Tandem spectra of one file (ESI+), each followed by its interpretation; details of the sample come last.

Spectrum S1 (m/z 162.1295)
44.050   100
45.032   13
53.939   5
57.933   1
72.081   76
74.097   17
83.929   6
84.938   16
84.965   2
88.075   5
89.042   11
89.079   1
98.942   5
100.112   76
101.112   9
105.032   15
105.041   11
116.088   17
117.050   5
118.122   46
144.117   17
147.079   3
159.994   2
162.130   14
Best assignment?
Neutral losses: C2H6O to 116.088. Small ions: 100.112 C6H14N+, 72.081 C4H10N+, 44.050 C2H6N+. Observed at 75.4 min.

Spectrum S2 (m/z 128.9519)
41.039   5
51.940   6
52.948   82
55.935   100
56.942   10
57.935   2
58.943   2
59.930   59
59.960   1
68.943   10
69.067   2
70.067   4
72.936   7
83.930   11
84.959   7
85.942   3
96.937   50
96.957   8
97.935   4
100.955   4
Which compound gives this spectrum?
Likely inorganic or metal-containing ion. Observed at 75.3 min.

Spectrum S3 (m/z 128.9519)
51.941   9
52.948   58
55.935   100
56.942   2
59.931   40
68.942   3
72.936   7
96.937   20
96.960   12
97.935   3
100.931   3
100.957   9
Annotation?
Likely inorganic or metal-containing ion. Observed at 75.8 min.

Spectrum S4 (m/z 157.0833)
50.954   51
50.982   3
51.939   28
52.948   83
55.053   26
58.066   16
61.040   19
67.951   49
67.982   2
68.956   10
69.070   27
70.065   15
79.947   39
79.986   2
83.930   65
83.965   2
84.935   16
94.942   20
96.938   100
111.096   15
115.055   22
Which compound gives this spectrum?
Likely inorganic or metal-containing ion. This scan alone may not settle the call. Observed at 75.9 min.

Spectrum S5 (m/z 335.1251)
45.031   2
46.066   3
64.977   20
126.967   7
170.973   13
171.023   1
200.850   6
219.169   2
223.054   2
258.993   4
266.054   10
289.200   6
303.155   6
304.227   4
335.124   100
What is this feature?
Best ion formula, uncertain: C19H20NaO4+. This scan alone may not settle the call. Observed at 75.6 min.

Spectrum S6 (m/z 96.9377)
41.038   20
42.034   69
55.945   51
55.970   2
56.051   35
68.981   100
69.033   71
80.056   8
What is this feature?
No confident match or formula. Observed at 75.2 min.

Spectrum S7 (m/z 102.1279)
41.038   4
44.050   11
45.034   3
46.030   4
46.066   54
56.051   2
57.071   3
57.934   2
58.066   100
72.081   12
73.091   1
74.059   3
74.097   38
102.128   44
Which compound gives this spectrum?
[M+H]+ of C6H15N; a weak lead is Triethylamine, CCN(CC)CC or something close to it. Likely class: Organonitrogen compounds. Observed at 75.4 min.
Annotated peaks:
  44.050 = C2H6N+ (C4H10 lost)
  46.066 = C2H8N+ (C4H8 lost)
  58.066 = C3H8N+ (C3H8 lost)
  72.081 = C4H10N+ (C2H6 lost)
  74.097 = C4H12N+ (C2H4 lost)
  102.128 = C6H16N+ precursor
Chance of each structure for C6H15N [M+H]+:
  Triethylamine, CCN(CC)CC: 0.48
  other: 0.52

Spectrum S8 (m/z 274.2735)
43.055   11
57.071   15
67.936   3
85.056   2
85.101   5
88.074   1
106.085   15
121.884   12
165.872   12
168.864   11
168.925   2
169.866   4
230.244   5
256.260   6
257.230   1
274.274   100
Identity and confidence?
Ion C16H36NO2+, likely [M+H]+ of C16H35NO2; structure open. Observed at 76.0 min.

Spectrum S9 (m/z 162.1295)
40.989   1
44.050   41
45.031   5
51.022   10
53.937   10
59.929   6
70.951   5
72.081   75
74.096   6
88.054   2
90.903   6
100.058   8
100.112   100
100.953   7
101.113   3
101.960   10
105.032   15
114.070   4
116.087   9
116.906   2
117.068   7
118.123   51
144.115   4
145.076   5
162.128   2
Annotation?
Small ions: 100.112 C6H14N+, 74.096 C4H12N+, 44.050 C2H6N+. Observed at 75.9 min.

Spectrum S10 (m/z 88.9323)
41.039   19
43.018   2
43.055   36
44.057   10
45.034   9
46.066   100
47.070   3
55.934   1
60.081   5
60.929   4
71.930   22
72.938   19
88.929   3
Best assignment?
Reads as iron adduct ion (FeHO2+). Observed at 75.5 min.

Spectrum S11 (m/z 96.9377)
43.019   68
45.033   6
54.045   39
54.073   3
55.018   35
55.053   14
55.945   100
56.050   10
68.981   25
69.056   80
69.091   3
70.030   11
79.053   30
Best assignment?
No annotation. Observed at 75.9 min.

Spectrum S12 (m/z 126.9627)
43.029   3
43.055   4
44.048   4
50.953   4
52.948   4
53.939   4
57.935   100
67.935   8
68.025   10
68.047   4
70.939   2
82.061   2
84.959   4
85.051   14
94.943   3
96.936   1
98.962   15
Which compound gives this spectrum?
Likely inorganic or metal-containing ion. Observed at 76.0 min.

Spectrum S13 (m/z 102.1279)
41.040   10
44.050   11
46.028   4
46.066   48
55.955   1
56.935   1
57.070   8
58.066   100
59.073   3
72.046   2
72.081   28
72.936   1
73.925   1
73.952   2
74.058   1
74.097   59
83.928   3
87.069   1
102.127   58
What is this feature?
[M+H]+ of C6H15N; a weak lead is Triethylamine, CCN(CC)CC or something close to it. Observed at 76.0 min.
Annotated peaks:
  41.040 = C3H5+ (C3H11N lost)
  44.050 = C2H6N+ (C4H10 lost)
  46.066 = C2H8N+ (C4H8 lost)
  57.070 = C4H9+ (C2H7N lost)
  58.066 = C3H8N+ (C3H8 lost)
  72.081 = C4H10N+ (C2H6 lost)
  74.097 = C4H12N+ (C2H4 lost)
  102.127 = C6H16N+ precursor
Chance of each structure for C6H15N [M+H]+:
  Triethylamine, CCN(CC)CC: 0.47
  other: 0.53

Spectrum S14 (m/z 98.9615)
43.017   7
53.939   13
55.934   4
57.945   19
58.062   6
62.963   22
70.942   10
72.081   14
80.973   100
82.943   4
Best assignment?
Likely inorganic or metal-containing ion. Observed at 75.8 min.

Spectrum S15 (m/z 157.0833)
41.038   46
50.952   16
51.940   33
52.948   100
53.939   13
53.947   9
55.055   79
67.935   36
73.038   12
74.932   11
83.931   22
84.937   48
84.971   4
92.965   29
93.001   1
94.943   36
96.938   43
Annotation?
Unknown. Observed at 75.3 min.

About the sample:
Species: Homo sapiens
Acquired on: 6545 Q-TOF LC/MS
Data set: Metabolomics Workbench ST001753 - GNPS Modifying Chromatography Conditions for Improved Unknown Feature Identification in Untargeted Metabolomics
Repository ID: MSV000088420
